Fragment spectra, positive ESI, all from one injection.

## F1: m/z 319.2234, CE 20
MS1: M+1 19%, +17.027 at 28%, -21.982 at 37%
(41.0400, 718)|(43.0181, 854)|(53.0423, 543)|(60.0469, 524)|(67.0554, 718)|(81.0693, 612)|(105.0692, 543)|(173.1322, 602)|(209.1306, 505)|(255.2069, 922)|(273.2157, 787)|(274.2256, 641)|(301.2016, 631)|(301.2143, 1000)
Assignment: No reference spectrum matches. No formula scored well. Losses from the precursor: H2O to 301.2143. Small ions: 105.0692 C8H9+, 81.0693 C6H9+, 43.0181 C2H3O+. It comes off at 11.3 min.

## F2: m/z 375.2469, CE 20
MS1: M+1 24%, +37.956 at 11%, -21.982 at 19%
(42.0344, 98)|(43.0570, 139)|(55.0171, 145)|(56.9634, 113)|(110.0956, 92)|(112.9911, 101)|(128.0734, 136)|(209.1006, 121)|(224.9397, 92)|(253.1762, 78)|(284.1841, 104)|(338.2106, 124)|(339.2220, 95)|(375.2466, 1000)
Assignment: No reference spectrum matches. No formula scored well. Losses from the precursor: C3H9NO2 to 284.1841. Small ions: 110.0956 C7H12N+, 55.0171 C3H3O+. It comes off at 11.3 min.

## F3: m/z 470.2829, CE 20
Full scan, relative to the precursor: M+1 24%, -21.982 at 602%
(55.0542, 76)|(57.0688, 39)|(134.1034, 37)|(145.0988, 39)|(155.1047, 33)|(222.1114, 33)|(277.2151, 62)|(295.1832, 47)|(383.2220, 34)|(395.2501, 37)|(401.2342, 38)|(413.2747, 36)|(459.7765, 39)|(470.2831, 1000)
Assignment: The ion is C26H41NNaO5+. This ion alone may not settle the call. It comes off at 11.3 min.

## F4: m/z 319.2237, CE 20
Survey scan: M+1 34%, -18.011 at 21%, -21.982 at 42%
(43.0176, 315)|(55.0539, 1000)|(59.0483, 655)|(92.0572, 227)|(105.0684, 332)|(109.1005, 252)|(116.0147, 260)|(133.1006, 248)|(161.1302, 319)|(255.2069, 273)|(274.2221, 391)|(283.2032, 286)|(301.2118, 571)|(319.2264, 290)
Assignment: The ion is C20H31O3+. It comes off at 11.3 min.

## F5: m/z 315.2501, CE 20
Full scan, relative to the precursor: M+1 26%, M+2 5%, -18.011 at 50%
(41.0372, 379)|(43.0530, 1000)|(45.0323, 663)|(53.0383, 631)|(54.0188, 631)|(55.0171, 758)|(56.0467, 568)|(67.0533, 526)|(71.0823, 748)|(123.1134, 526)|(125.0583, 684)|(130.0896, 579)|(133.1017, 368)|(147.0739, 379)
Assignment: Best ion formula, uncertain: C18H35O4+. It comes off at 11.3 min.

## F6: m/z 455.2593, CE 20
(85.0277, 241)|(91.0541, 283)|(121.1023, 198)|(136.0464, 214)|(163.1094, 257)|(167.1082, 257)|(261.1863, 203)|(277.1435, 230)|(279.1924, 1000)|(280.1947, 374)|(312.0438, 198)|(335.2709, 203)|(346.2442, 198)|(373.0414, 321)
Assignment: Best ion formula, uncertain: C24H39O8+. The call may need more than this one scan. The spectrum may be mixed. It comes off at 11.3 min.

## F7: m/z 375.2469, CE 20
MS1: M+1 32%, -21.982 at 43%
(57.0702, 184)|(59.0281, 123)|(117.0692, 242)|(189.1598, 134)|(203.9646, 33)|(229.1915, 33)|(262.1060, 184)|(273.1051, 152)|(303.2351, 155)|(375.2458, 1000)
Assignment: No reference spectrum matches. No formula scored well. Losses from the precursor: C6H10O4 to 229.1915. Small ions: 117.0692 C9H9+. It comes off at 11.3 min.

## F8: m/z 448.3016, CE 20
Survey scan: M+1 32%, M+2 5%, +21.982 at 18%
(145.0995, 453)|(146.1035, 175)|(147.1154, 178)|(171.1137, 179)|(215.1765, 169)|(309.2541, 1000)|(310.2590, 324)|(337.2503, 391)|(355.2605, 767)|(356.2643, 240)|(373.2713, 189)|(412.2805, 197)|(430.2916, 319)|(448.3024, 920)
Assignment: Likely formula C26H41NO5 ([M+H]+, ion C26H42NO5+). Class: Steroids and steroid derivatives. It comes off at 11.3 min.
Ranked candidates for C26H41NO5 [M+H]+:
CC(CCC(=O)NCC(=O)O)C1CCC2C3CCC4CC(O)CCC4(C)C3CC(=O)C12C (in silico) 12%
other 88%

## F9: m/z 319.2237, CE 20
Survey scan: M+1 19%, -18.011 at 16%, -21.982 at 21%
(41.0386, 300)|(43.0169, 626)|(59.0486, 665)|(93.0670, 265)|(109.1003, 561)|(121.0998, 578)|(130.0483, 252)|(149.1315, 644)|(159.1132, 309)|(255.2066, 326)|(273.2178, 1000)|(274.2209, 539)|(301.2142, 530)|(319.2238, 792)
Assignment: The ion is C20H31O3+. It comes off at 11.3 min.

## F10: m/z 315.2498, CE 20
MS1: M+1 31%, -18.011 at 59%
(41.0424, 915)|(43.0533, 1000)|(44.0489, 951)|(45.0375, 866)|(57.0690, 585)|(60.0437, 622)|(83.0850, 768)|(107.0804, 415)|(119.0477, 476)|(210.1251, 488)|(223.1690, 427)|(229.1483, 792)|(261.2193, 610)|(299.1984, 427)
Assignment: Best ion formula, uncertain: C18H35O4+. Some main peaks are unassigned, so the spectrum may be mixed. It comes off at 11.3 min.

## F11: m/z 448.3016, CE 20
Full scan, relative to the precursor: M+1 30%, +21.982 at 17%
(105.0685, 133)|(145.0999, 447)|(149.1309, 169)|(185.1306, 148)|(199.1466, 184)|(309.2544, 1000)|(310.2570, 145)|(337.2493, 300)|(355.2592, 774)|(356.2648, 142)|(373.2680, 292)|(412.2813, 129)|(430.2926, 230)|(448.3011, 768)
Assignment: Likely formula C26H41NO5 ([M+H]+, ion C26H42NO5+). It comes off at 11.3 min.

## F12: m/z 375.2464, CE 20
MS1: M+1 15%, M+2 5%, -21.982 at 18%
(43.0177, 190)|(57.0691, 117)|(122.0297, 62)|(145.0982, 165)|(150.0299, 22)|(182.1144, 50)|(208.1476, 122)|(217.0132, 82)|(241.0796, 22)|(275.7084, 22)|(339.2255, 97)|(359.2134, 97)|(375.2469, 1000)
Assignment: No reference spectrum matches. No formula scored well. Losses from the precursor: 2 H2O to 339.2255. Small ions: 57.0691 C4H9+, 43.0177 C2H3O+. It comes off at 11.3 min.

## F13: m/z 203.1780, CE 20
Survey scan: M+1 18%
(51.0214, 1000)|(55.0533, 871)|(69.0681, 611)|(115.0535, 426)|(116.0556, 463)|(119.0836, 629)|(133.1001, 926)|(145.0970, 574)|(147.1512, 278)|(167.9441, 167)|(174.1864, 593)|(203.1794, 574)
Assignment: Best ion formula, uncertain: C15H23+. A better scan would help confirm this. Some main peaks are unassigned, so the spectrum may be mixed. It comes off at 11.3 min.

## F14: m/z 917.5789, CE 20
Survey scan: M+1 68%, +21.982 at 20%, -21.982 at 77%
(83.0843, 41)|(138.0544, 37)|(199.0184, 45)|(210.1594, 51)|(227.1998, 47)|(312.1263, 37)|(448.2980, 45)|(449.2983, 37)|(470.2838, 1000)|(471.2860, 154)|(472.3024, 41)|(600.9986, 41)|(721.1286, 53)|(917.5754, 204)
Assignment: Best ion formula, uncertain: C52H82N2NaO10+. It comes off at 11.3 min.

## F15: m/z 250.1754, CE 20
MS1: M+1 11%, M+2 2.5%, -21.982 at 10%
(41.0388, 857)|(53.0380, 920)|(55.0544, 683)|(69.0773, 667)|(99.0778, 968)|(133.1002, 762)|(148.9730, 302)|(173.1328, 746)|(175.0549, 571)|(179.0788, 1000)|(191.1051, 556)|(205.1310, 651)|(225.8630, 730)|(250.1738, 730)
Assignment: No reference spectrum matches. No formula scored well. Small ions: 53.0380 C4H5+, 41.0388 C3H5+. It comes off at 11.3 min.

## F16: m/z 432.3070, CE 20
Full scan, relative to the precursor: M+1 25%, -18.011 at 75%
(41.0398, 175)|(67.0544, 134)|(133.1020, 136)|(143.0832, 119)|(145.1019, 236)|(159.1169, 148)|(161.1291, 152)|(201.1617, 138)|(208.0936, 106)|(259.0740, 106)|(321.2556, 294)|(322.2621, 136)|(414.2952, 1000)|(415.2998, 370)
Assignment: The ion is C26H42NO4+. It comes off at 11.3 min.

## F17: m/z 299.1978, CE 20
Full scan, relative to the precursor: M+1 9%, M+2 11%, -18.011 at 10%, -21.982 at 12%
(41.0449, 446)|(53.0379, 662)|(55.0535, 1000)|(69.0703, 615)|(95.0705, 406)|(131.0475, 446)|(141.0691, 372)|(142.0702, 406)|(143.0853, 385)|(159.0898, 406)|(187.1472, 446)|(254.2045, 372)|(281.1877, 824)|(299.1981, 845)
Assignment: Best ion formula, uncertain: C20H27O2+. It comes off at 11.3 min.

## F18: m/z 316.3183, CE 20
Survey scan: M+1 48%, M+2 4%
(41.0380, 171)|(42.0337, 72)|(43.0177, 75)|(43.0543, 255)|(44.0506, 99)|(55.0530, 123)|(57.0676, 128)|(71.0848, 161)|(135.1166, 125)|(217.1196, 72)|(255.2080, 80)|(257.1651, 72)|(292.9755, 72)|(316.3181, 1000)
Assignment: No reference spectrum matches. No formula scored well. Small ions: 71.0848 C5H11+, 43.0543 C3H7+, 43.0177 C2H3O+, 42.0337 C2H4N+, 41.0380 C3H5+. It comes off at 11.3 min.

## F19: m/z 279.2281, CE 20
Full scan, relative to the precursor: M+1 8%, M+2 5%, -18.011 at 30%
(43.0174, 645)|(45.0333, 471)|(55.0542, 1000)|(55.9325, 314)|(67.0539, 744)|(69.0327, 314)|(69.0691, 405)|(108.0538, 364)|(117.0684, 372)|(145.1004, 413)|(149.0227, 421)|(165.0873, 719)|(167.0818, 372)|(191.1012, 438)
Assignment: The ion is C18H31O2+. A better scan would help confirm this. It comes off at 11.4 min.

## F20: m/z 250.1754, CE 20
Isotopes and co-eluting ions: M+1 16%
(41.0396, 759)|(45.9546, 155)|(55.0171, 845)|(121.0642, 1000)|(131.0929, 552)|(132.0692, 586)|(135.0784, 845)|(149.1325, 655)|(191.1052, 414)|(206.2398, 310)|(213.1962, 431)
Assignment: Best ion formula, uncertain: C13H25NNaO2+. This ion alone may not settle the call. It comes off at 11.4 min.

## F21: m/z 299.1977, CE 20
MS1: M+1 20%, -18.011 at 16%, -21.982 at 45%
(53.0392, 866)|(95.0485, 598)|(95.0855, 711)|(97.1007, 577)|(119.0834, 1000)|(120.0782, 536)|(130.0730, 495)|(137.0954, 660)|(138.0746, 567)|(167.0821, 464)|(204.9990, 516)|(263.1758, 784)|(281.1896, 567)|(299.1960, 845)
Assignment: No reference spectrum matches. No formula scored well. Small ions: 137.0954 C9H13O+, 97.1007 C7H13+, 95.0485 C6H7O+. It comes off at 11.4 min.

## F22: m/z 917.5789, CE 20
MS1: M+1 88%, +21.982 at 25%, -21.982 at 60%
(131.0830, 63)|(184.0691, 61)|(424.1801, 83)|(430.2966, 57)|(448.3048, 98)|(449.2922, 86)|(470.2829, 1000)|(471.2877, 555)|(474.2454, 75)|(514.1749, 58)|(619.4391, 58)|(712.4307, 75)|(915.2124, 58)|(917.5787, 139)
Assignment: Best ion formula, uncertain: C52H82N2NaO10+. It comes off at 11.4 min.

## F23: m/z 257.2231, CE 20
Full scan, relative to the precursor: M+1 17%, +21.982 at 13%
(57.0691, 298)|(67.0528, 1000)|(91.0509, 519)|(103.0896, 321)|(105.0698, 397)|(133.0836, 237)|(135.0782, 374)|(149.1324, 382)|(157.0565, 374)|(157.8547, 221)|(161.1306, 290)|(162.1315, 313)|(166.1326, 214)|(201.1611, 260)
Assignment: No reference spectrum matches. No formula scored well. Losses from the precursor: C4H8 to 201.1611. Small ions: 57.0691 C4H9+. It comes off at 11.4 min.

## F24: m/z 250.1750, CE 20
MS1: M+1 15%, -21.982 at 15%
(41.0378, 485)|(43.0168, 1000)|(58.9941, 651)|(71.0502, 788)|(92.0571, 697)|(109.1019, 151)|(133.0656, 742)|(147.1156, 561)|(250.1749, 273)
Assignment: The ion is C13H25NNaO2+. This ion alone may not settle the call. It comes off at 11.4 min.

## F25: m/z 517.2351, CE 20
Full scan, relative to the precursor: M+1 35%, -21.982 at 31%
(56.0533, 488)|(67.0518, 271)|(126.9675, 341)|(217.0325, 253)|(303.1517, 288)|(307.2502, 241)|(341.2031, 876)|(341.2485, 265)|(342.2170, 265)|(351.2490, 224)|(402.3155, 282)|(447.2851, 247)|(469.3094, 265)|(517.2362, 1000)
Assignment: Best ion formula, uncertain: C26H38NaO9+. A better scan would help confirm this. It comes off at 11.4 min.

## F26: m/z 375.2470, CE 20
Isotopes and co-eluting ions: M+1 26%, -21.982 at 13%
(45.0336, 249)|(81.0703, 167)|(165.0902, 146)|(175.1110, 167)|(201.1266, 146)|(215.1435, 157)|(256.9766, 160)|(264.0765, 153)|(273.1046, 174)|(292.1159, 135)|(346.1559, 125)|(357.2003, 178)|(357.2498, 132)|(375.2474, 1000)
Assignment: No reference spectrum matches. No formula scored well. Small ions: 165.0902 C10H13O2+, 45.0336 C2H5O+. It comes off at 11.4 min.

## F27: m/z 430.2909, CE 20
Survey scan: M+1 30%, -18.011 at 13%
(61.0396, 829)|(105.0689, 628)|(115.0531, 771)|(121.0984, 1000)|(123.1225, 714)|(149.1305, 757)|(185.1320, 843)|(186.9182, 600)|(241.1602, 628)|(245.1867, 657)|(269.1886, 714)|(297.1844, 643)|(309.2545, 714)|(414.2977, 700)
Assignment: Best ion formula, uncertain: C26H40NO4+. It comes off at 11.4 min.

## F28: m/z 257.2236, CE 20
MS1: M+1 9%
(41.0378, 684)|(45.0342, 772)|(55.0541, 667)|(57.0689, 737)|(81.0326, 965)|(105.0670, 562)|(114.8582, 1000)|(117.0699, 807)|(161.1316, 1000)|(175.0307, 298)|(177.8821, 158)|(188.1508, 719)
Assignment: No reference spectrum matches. No formula scored well. Small ions: 161.1316 C12H17+, 55.0541 C4H7+, 41.0378 C3H5+. It comes off at 11.4 min.

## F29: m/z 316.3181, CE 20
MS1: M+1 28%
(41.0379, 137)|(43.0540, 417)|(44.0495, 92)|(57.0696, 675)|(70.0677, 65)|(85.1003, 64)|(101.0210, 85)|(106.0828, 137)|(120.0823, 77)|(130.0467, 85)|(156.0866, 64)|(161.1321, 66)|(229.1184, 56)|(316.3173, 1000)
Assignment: Best ion formula, uncertain: C19H42NO2+. It comes off at 11.4 min.
Ranked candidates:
FA 19:0, CCCCCCCCCCCCCCCCCCC(=O)O as [M+NH4]+ 24%
Methyl stearate, CCCCCCCCCCCCCCCCCC(=O)OC as [M+NH4]+ 12%
2-[2-hydroxyethyl(pentadecyl)amino]ethanol, CCCCCCCCCCCCCCCN(CCO)CCO as [M+H]+ 4%
other 60%

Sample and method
Organism: Homo sapiens
Instrument: Bruker TIMS tof MS
Material: urine
Extract: FASP residue (concentrate)
Sample: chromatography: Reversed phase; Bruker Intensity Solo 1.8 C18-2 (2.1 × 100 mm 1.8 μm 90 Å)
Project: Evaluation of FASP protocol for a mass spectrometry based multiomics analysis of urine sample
